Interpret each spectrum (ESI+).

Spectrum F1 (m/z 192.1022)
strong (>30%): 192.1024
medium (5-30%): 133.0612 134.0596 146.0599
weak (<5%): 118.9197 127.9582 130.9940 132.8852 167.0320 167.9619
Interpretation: The ion is C11H14NO2+. Eluted at 134 s.

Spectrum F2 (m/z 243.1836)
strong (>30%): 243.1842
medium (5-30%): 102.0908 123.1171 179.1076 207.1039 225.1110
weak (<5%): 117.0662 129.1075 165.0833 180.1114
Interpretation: Fragments with one fitting formula: 123.1171 C9H15+. Eluted at 149 s.

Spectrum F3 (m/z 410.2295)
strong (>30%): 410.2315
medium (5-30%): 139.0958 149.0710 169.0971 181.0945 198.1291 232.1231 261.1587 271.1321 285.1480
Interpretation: No confident match or formula. Eluted at 152 s.

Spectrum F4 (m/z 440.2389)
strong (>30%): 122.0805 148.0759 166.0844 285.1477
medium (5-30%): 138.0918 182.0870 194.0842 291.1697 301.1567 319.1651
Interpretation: Fragments with one fitting formula: 138.0918 C8H12NO+, 122.0805 C4H12NO3+. Eluted at 152 s.

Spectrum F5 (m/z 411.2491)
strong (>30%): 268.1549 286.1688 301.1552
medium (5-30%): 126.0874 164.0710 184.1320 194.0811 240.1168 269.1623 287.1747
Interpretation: Ion formula probably C21H35N2O6+. This scan alone may not settle the call. Eluted at 174 s.

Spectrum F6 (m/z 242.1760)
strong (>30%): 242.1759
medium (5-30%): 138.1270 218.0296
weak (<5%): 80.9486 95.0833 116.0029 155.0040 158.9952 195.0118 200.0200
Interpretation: Ion formula probably C13H24NO3+. This scan alone may not settle the call. Eluted at 176 s.

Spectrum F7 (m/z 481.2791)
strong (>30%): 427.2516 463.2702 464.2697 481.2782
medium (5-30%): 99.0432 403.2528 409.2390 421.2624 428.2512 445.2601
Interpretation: Ion formula probably C26H41O8+. This scan alone may not settle the call. Eluted at 177 s.

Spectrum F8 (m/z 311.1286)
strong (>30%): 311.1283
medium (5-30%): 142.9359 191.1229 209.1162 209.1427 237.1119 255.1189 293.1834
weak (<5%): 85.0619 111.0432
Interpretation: Unknown. Eluted at 221 s.
